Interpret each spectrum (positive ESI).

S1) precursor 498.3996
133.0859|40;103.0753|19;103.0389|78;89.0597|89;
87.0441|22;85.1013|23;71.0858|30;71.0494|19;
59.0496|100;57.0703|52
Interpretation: Ion C25H56NO8+, likely [M+NH4]+ of C25H52O8; structure open. Likely class: Organooxygen compounds. A better scan would help confirm this. (p = 0.89). Eluted at 373 s.
Ranked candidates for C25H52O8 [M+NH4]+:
- 0.29 CCCCOCC(C)OCC(C)OCC(C)OCC(C)OCC(C)OCC(C)OCC(C)O
- 0.06 CCCCOC(C)COC(C)COC(C)COC(C)COC(C)COC(C)COC(C)CO
- 0.04 CCC(C)OCC(C)OCC(C)OCC(C)OCC(C)OCC(C)OCC(C)OCC(C)O
- 0.03 CC(C)COC(C)COC(C)COC(C)COC(C)COC(C)COC(C)COC(C)CO
- 0.58 none of these
Annotated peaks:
- 103.0753 C5H11O2+
- 103.0389 C4H7O3+
- 89.0597 C4H9O2+
- 87.0441 C4H7O2+
- 85.1013 C6H13+
- 71.0858 C5H11+
- 71.0494 C4H7O+
- 59.0496 C3H7O+
- 57.0703 C4H9+

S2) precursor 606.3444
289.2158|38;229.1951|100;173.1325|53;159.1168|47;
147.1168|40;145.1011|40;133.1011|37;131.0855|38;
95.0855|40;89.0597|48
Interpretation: Fragments with one fitting formula: 173.1325 C13H17+, 159.1168 C12H15+, 147.1168 C11H15+, 145.1011 C11H13+, 131.0855 C10H11+, 95.0855 C7H11+, 89.0597 C4H9O2+. Possible markers: 89.0597 (polyethylene glycol unit). No confident formula. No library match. Eluted at 373 s.

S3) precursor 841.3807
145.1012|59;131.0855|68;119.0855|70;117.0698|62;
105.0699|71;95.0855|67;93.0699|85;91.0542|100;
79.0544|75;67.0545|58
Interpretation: Fragments with one fitting formula: 145.1012 C11H13+, 131.0855 C10H11+, 119.0855 C9H11+, 117.0698 C9H9+, 105.0699 C8H9+, 95.0855 C7H11+, 93.0699 C7H9+, 91.0542 C7H7+, 79.0544 C6H7+, 67.0545 C5H7+. Possible markers: 91.0542 (benzyl or tropylium). No confident formula. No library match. Eluted at 373 s.

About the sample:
Sample origin: Homo sapiens
Mass spectrometer: Q Exactive
Study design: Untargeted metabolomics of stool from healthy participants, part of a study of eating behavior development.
Clinical group: healthy
Material: stool
Method: C18 RP-UHPLC, Q Exactive, positive mode
Extract: ethanol-water (9:1)
Title: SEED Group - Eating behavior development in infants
